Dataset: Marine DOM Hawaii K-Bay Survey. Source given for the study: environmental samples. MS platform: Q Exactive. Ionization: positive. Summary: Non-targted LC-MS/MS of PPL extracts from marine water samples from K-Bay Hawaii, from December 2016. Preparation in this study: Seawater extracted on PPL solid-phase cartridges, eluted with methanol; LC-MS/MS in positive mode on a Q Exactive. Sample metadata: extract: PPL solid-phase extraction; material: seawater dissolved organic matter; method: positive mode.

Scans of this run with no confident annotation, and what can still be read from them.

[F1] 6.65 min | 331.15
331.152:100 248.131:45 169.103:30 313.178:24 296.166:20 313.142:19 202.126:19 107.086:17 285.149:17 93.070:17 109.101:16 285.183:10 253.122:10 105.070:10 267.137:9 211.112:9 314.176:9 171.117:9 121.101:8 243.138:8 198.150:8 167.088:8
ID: By mass alone: 171.117 C13H15+, 121.101 C9H13+, 109.101 C8H13+, 107.086 C8H11+, 105.070 C8H9+, 93.070 C7H9+. Formula: undetermined. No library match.

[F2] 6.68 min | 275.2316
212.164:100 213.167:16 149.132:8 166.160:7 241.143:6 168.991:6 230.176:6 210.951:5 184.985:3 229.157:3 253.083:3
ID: Formula: undetermined. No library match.

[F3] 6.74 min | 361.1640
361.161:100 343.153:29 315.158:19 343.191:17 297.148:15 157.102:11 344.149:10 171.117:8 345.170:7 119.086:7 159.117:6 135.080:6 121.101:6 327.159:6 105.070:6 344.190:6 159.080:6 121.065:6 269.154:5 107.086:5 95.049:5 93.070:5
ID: By mass alone: 171.117 C13H15+, 159.117 C12H15+, 157.102 C12H13+, 121.101 C9H13+, 119.086 C9H11+, 107.086 C8H11+, 105.070 C8H9+, 95.049 C6H7O+. Formula: undetermined. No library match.

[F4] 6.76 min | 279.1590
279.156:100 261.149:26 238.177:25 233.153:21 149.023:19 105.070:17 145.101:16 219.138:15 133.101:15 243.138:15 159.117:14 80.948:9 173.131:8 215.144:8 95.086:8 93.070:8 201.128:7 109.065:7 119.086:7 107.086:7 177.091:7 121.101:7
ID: By mass alone: 159.117 C12H15+, 145.101 C11H13+, 133.101 C10H13+, 119.086 C9H11+, 107.086 C8H11+, 105.070 C8H9+, 95.086 C7H11+, 93.070 C7H9+. Formula: undetermined. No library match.

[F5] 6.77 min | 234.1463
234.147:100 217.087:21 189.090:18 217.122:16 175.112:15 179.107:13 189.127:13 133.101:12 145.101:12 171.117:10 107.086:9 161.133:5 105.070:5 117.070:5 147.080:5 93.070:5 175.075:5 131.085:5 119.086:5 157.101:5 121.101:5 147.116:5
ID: By mass alone: 121.101 C9H13+, 107.086 C8H11+, 93.070 C7H9+. Formula: undetermined. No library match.

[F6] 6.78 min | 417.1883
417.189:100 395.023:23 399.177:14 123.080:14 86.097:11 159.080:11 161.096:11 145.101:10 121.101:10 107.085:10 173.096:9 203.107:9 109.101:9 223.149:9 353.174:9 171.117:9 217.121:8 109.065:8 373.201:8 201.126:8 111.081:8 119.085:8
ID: By mass alone: 171.117 C13H15+, 145.101 C11H13+, 123.080 C8H11O+, 121.101 C9H13+, 109.101 C8H13+, 109.065 C7H9O+, 107.085 C8H11+, 86.097 C5H12N+. Commonly read as 86.097 (leucine or isoleucine immonium), though other structures fit. Formula: undetermined. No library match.

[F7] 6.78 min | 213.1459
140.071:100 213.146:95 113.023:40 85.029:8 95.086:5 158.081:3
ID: Formula: undetermined. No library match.

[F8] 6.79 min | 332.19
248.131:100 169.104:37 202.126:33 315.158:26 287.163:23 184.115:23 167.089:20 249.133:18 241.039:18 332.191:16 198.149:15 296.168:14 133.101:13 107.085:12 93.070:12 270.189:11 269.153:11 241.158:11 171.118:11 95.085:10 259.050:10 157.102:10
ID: By mass alone: 171.118 C13H15+, 157.102 C12H13+, 133.101 C10H13+, 107.085 C8H11+, 95.085 C7H11+, 93.070 C7H9+. Formula: undetermined. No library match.
